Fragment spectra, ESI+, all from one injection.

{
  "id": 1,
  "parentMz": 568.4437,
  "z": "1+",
  "peaks": [[97.1014, 5, "C7H13+"], [103.0393, 100, "C4H7O3+"], [103.0757, 16, "C5H11O2+"], [117.0914, 5, "C6H13O2+"], [121.0862, 3], [131.0707, 8, "C6H11O3+"], [133.0864, 22, "C6H13O3+"], [147.0657, 11, "C6H11O4+"], [147.1021, 5, "C7H15O3+"], [163.0970, 4, "C7H15O4+"], [175.0970, 5, "C8H15O4+"], [177.1129, 8, "C8H17O4+"], [207.1233, 5, "C9H19O5+"], [209.1399, 3]]
}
Tentatively CCCCCCCCCCCCCCCOCCOCCOCCOCCOCCOCCOCC(=O)O or a related isomer (C29H58O9, [M+NH4]+). Likely class: Carboxylic acids and derivatives. Eluted at 454 s.
Ranked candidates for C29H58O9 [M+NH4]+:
CCCCCCCCCCCCCCCOCCOCCOCCOCCOCCOCCOCC(=O)O, p=65%
other, p=35%

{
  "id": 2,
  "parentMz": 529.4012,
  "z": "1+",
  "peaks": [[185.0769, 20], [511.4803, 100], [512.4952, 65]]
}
Ion formula probably C32H53N2O4+. This scan alone may not settle the call. Some main peaks are unassigned, so the spectrum may be mixed. Eluted at 461 s.

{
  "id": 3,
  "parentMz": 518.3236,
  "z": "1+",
  "peaks": [[104.1073, 52, "C5H14NO+"], [146.9823, 7, "C2H5NaO4P+"], [313.2750, 4, "C19H37O3+"], [459.2497, 100, "C21H41NaO7P+"], [518.3231, 11, "C24H50NNaO7P+ (precursor)"]]
}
Probably LPC 16:0, C24H50NO7P, as [M+Na]+. Eluted at 461 s.

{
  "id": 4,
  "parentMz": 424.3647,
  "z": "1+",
  "peaks": [[113.1329, 4], [117.0914, 3], [133.0864, 100], [151.0970, 11, "C6H15O4+"], [169.1956, 3], [177.1128, 23], [195.1234, 8, "C8H19O5+"], [239.1498, 38, "C10H23O6+"], [252.2693, 5], [257.2487, 6], [268.2625, 5], [295.1743, 4], [407.3383, 14, "C22H47O6+"]]
}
[M+NH4]+ of C22H46O6; probably Laureth-5, CCCCCCCCCCCCOCCOCCOCCOCCOCCO or a near isomer. Likely class: Organooxygen compounds. Eluted at 462 s.
Ranked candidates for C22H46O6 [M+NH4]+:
Laureth-5, CCCCCCCCCCCCOCCOCCOCCOCCOCCO, p=76%
other, p=24%

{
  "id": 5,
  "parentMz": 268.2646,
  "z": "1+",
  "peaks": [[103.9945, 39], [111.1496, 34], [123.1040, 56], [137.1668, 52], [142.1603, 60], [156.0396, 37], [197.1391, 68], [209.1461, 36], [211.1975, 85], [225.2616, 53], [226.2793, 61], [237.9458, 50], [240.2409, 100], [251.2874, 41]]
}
Ion formula probably C17H34NO+. This scan alone may not settle the call. Some main peaks are unassigned, so the spectrum may be mixed. Eluted at 463 s.

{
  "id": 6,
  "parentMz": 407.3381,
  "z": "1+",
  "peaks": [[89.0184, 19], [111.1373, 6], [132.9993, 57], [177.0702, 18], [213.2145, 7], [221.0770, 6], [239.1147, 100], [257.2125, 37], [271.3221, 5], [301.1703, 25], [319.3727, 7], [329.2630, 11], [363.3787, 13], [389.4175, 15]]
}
The ion is C22H47O6+. This scan alone may not settle the call. Some main peaks are unassigned, so the spectrum may be mixed. Eluted at 465 s.

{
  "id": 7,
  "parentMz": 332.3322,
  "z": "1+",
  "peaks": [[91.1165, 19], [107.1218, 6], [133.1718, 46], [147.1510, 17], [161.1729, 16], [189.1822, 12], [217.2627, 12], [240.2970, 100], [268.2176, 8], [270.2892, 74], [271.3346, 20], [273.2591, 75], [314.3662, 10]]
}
Ion formula probably C23H42N+. Some main peaks are unassigned, so the spectrum may be mixed. Eluted at 466 s.

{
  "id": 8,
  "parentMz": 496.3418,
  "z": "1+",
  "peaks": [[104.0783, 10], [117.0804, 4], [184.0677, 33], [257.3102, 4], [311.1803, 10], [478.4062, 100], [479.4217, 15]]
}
Ion formula probably C24H51NO7P+. This scan alone may not settle the call. Some main peaks are unassigned, so the spectrum may be mixed. Eluted at 469 s.

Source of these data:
Source: Homo sapiens
Instrument: LTQ Orbitrap Velos
Treatment: viral protein NSP5 C145A mutant plasmid
Material: cells
Strain: HEK293T
Time: 48 h
Data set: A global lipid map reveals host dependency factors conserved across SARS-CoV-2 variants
